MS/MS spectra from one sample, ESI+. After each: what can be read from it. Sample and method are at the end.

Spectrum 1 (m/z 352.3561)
strong (over 20%)	97.101 [C7H13+],317.319 [C23H41+ (loss of H2O + NH3)],335.330 [C23H43O+ (loss of NH3)],352.357 [precursor]
medium (5 to 20%)	95.085 [C7H11+],100.076 [C5H10NO+],109.101 [C8H13+],111.080 [C7H11O+],111.117 [C8H15+],114.091 [C6H12NO+],121.101 [C9H13+],123.117 [C9H15+],125.096 [C8H13O+],128.107 [C7H14NO+],135.117 [C10H15+],139.111 [C9H15O+],142.122 [C8H16NO+],149.132 [C11H17+],153.127 [C10H17O+],156.138 [C9H18NO+],163.148 [C12H19+],167.143 [C11H19O+],170.153 [C10H20NO+],177.163 [C13H21+],184.169 [C11H22NO+],191.179 [C14H23+],198.185 [C12H24NO+],226.216 [C14H28NO+]
Result: A weak lead: FA 23:1 amide, C23H45NO, [M+H]+. Estimated probability 0.52. Observed at 2256 s.

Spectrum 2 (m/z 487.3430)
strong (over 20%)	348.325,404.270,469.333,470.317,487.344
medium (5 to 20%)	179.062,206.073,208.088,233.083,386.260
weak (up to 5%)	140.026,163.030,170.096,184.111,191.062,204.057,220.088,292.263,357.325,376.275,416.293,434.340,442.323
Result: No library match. Formula candidates: C30H48ClN2O+ 0.53. If right, neutral C30H47ClN2O, [M+H]+. If C30H48ClN2O+: fragment formulas: 470.317 C30H45ClNO+, 469.333 C30H46ClN2+, 442.323 C29H45ClN+, 404.270 C25H39ClNO+, 386.260 C25H37ClN+, 348.325 C23H42NO+, 233.083 C13H14ClN2+, 220.088 C13H15ClN+, 208.088 C12H15ClN+, 206.073 C12H13ClN+, 204.057 C12H11ClN+, 191.062 C12H12Cl+, 184.111 C13H14N+, 179.062 C11H12Cl+, 170.096 C12H12N+. Losses from the precursor: NH3 to 470.317, H2O to 469.333. Observed at 2268 s.

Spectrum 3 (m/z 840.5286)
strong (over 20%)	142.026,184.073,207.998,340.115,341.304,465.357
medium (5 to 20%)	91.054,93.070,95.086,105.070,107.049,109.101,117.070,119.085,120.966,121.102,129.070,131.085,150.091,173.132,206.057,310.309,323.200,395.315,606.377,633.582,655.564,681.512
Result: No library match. Formula: undetermined. Fragments with one fitting formula: 173.132 C13H17+, 150.091 C9H12NO+, 131.085 C10H11+, 129.070 C10H9+, 119.085 C9H11+, 117.070 C9H9+, 109.101 C8H13+, 107.049 C7H7O+, 105.070 C8H9+, 95.086 C7H11+, 93.070 C7H9+, 91.054 C7H7+. Observed at 2275 s.

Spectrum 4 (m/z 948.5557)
strong (over 20%)	286.990,485.204,509.202,510.207,511.209,533.190 [C27H34O9P+],861.430
medium (5 to 20%)	101.951,125.838,164.929,222.082,233.952,327.221,373.210,422.819,531.184,532.184 [C27H33O9P+•],550.193,847.614
Result: Best ion formula, uncertain: C51H83NO13P+. This ion alone may not settle the call. Estimated probability 0.64. Observed at 2282 s.

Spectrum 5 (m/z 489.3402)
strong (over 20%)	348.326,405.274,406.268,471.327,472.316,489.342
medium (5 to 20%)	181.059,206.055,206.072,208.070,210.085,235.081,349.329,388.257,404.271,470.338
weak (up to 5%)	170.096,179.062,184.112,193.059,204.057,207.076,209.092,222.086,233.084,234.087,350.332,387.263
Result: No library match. Formula: undetermined. Losses from the precursor: NH3 to 472.316. Fragments with one fitting formula: 170.096 C12H12N+. Observed at 2285 s.

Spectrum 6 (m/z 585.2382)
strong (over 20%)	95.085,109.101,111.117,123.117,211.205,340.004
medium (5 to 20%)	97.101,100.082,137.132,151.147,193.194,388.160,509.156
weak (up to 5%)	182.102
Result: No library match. Formula candidates: C25H37N4O12+ 0.10. Fragments with one fitting formula: 137.132 C10H17+, 123.117 C9H15+, 111.117 C8H15+, 109.101 C8H13+, 97.101 C7H13+, 95.085 C7H11+. Observed at 2294 s.

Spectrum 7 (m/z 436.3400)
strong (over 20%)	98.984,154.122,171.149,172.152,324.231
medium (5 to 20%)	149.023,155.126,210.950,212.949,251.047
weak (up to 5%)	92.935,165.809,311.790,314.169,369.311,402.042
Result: Best ion formula, uncertain: C26H46NO4+. This scan alone may not settle the call. Observed at 2297 s.

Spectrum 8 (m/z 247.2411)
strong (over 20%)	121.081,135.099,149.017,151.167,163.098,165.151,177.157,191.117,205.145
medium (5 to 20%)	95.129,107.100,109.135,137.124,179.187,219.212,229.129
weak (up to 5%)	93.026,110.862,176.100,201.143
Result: Composition C18H31+; not identified further. This scan alone may not settle the call. Some main peaks are unassigned, so the spectrum may be mixed. Observed at 2300 s.

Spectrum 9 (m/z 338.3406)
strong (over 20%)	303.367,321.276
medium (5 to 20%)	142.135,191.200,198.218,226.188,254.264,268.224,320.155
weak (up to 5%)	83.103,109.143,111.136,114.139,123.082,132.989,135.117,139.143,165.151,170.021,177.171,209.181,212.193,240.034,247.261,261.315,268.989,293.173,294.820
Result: Composition C22H44NO+; not identified further. This scan alone may not settle the call. Some main peaks are unassigned, so the spectrum may be mixed. Observed at 2314 s.

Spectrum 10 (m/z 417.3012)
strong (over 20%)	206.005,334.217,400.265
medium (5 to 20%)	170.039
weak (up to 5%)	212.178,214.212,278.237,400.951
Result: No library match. Formula candidates: C23H45O4S+ 0.10. Observed at 2319 s.

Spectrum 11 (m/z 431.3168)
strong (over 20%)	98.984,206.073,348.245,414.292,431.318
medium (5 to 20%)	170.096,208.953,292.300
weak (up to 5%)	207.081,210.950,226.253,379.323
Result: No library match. Formula candidates: C27H44ClN2+ 0.32. Losses from the precursor: NH3 to 414.292. Fragments with one fitting formula: 170.096 C12H12N+. Observed at 2326 s.

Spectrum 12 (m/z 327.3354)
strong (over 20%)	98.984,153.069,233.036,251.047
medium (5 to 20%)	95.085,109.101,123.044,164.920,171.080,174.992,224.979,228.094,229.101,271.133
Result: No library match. Formula: undetermined. Fragments with one fitting formula: 123.044 C7H7O2+, 109.101 C8H13+, 95.085 C7H11+. Observed at 2336 s.

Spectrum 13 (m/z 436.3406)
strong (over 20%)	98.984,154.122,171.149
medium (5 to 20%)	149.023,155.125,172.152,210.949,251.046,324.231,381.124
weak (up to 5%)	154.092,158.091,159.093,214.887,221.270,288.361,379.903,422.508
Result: Best ion formula, uncertain: C26H46NO4+. This scan alone may not settle the call. Some main peaks are unassigned, so the spectrum may be mixed. Observed at 2356 s.

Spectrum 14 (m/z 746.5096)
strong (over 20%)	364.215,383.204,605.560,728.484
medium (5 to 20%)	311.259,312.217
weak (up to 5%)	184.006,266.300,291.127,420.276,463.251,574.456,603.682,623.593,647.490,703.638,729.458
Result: Best ion formula, uncertain: C43H73NO7P+. This scan alone may not settle the call. Observed at 2359 s.

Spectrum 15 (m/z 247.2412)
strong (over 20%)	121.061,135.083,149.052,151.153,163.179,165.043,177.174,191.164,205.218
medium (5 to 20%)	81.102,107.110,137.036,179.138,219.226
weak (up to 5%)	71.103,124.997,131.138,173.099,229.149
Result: Composition C18H31+; not identified further. This scan alone may not settle the call. Some main peaks are unassigned, so the spectrum may be mixed. Observed at 2360 s.

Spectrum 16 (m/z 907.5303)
strong (over 20%)	647.501,907.530 [precursor]
medium (5 to 20%)	207.997,431.324,639.914,665.508
weak (up to 5%)	132.889,142.857,157.101 [C12H13+],360.673,754.269
Result: Ion C49H80O13P+, likely [M+H]+ of C49H79O13P; structure open. Estimated probability 0.72. Observed at 2361 s.

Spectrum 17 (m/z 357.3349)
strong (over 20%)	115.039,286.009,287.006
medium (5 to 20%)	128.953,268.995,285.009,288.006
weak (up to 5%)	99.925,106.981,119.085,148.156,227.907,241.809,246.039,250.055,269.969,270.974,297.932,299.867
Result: Best ion formula, uncertain: C22H45O3+. This ion alone may not settle the call. Some main peaks are unassigned, so the spectrum may be mixed. Observed at 2380 s.

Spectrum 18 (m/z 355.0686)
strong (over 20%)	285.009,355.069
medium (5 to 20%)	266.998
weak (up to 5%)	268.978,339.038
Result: Reads as siloxane background ion. Estimated probability 0.95. Observed at 2388 s.

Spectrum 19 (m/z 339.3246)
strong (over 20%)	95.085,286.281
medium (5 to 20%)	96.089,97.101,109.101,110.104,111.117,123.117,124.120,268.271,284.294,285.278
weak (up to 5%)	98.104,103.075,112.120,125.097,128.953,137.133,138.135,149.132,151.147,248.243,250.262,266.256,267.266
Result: Composition C22H43O2+; not identified further. This scan alone may not settle the call. Some main peaks are unassigned, so the spectrum may be mixed. Observed at 2390 s.

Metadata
Sample origin: Mus musculus
Acquired on: LTQ Orbitrap Velos
Preparation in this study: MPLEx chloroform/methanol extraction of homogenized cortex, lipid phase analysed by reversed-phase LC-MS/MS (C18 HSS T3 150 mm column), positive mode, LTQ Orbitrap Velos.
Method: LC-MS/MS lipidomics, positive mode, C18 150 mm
Time: 4 days
Extract: MPLEx chloroform/methanol, lipid phase
Strain: C57BL/6J
Material: brain cortex
Treatment: West Nile virus E218A mutant
Dataset: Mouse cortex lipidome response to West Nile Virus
